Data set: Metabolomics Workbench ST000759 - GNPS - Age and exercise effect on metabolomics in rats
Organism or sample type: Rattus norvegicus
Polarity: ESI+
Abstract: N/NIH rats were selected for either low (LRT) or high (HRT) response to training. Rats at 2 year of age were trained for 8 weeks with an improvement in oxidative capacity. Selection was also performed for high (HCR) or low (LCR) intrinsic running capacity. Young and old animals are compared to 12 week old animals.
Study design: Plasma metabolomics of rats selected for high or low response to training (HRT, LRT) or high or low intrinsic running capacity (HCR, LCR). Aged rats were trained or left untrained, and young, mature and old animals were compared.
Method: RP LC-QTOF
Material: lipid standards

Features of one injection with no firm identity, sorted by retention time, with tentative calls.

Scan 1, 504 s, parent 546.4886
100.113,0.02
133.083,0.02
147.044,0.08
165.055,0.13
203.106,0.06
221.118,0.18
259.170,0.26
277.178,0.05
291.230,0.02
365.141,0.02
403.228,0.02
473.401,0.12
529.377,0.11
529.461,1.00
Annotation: [M+NH4]+ of C35H60O3; a weak lead is CCCCCCCCCCCCCCCCCCOC(=O)C=Cc1cc(C(C)(C)C)c(O)c(C(C)(C)C)c1 or something close to it.
Annotated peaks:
147.044 C9H7O2+
165.055 C9H9O3+
203.106 C13H15O2+
221.118 C13H17O3+
259.170 C17H23O2+
473.401 C31H53O3+
529.461 C35H61O3+
Structure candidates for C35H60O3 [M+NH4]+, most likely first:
CCCCCCCCCCCCCCCCCCOC(=O)C=Cc1cc(C(C)(C)C)c(O)c(C(C)(C)C)c1: 66%
not listed: 34%

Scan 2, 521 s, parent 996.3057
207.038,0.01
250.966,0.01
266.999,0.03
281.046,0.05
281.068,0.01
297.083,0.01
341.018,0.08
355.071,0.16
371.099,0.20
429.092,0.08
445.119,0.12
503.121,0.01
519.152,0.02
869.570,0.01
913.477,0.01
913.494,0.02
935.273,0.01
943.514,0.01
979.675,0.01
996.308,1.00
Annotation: Likely siloxane background ion.

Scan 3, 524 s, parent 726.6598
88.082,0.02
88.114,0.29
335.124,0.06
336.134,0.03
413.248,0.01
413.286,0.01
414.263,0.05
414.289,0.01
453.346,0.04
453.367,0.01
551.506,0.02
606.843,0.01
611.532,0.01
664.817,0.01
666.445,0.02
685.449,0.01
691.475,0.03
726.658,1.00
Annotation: Ion formula probably C44H88NO6+. A better scan would help confirm this.

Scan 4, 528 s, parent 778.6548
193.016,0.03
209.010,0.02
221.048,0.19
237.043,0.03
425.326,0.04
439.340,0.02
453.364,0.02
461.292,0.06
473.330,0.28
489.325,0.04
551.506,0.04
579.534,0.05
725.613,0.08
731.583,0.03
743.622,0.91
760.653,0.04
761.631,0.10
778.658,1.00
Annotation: Losses from the precursor: NH3 to 761.631, H2O + NH3 to 743.622.

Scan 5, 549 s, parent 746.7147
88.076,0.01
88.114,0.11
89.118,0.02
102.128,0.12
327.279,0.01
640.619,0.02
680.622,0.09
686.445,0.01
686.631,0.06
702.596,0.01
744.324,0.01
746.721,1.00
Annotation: Small ions: 102.128 C6H16N+, 88.076 C4H10NO+.

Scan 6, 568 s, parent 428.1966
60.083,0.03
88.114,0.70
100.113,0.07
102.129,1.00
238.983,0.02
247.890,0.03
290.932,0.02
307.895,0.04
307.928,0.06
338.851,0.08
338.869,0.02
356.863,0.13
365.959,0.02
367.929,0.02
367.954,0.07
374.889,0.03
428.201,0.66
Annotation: Small ions: 102.129 C6H16N+, 100.113 C6H14N+.

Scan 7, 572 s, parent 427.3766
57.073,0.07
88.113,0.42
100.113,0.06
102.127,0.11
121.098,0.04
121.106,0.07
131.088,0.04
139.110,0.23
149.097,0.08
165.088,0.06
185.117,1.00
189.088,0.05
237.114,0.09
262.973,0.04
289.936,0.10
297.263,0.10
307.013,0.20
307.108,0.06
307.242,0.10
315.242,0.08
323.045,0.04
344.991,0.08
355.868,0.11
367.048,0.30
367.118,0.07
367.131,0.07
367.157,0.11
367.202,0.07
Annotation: Ion formula probably C26H51O4+.

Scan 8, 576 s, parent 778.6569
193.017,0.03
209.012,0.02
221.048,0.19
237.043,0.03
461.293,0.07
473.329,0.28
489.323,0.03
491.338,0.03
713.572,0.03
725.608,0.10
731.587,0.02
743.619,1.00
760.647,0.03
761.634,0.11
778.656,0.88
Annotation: Losses from the precursor: NH3 to 761.634, H2O + NH3 to 743.619.

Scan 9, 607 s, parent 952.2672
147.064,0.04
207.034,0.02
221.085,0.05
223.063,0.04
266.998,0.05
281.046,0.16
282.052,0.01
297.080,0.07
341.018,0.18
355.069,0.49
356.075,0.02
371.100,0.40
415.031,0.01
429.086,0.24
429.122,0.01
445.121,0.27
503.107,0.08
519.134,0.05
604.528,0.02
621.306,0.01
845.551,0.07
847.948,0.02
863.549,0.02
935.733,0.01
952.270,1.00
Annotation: Likely siloxane background ion.

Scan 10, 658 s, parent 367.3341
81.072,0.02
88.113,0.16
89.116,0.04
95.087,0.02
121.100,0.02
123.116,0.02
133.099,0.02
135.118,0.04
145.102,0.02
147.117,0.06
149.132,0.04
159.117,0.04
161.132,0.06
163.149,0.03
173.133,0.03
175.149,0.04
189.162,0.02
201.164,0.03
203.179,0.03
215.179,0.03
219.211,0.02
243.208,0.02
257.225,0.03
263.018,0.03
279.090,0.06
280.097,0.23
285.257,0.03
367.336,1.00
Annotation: Small ions: 173.133 C13H17+, 163.149 C12H19+, 161.132 C12H17+, 159.117 C12H15+, 149.132 C11H17+, 147.117 C11H15+, 145.102 C11H13+, 135.118 C10H15+, 123.116 C9H15+, 95.087 C7H11+, 88.113 C5H14N+.

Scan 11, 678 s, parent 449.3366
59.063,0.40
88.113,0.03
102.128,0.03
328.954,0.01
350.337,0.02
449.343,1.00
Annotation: Small ions: 102.128 C6H16N+, 88.113 C5H14N+.

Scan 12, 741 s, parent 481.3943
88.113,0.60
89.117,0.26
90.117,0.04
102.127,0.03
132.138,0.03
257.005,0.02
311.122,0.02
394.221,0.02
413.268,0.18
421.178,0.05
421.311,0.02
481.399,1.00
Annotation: Small ions: 132.138 C7H18NO+, 88.113 C5H14N+.

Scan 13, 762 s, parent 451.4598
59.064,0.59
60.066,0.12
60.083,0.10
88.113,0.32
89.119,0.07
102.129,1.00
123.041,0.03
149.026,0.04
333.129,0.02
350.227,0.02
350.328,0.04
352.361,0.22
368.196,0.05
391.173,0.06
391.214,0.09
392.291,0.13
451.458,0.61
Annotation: Small ions: 102.129 C6H16N+, 88.113 C5H14N+.

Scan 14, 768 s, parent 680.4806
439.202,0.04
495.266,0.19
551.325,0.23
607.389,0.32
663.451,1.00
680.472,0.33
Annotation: [M+NH4]+ of C42H63O4P; probably Tris(2,4-di-tert-butylphenyl)phosphate, CC(C)(C)c1ccc(OP(=O)(Oc2ccc(C(C)(C)C)cc2C(C)(C)C)Oc2ccc(C(C)(C)C)cc2C(C)(C)C)c(C(C)(C)C)c1 or a near isomer. Likely class: Organic phosphoric acids and derivatives.
Annotated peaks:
495.266 C30H40O4P+
607.389 C38H56O4P+
663.451 C42H64O4P+
Structure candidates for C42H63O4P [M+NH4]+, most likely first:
Tris(2,4-di-tert-butylphenyl)phosphate, CC(C)(C)c1ccc(OP(=O)(Oc2ccc(C(C)(C)C)cc2C(C)(C)C)Oc2ccc(C(C)(C)C)cc2C(C)(C)C)c(C(C)(C)C)c1: 36%
tris(3,5-ditert-butylphenyl) phosphate, CC(C)(C)c1cc(OP(=O)(Oc2cc(C(C)(C)C)cc(C(C)(C)C)c2)Oc2cc(C(C)(C)C)cc(C(C)(C)C)c2)cc(C(C)(C)C)c1: 4%
not listed: 60%

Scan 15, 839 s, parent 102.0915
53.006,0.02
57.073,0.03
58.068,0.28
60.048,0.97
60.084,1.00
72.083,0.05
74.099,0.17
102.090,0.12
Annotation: Ion formula probably C5H12NO+.

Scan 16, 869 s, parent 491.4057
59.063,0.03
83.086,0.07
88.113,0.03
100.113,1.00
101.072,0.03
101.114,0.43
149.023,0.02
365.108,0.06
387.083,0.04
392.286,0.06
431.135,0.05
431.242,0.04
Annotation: Small ions: 100.113 C6H14N+, 83.086 C6H11+.

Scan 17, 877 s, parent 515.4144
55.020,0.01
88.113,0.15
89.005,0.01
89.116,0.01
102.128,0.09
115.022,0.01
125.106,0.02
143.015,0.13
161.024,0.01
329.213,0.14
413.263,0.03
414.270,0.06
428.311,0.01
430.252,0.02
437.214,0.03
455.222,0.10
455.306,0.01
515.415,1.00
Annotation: Small ions: 102.128 C6H16N+, 88.113 C5H14N+.

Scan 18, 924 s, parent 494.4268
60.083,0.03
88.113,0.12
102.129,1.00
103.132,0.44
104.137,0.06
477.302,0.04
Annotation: Small ions: 102.129 C6H16N+, 88.113 C5H14N+.

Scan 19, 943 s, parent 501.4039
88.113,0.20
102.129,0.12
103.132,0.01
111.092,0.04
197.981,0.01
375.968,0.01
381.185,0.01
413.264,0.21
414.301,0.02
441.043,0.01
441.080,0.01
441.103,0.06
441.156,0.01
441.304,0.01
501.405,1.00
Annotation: Small ions: 111.092 C6H11N2+, 102.129 C6H16N+.
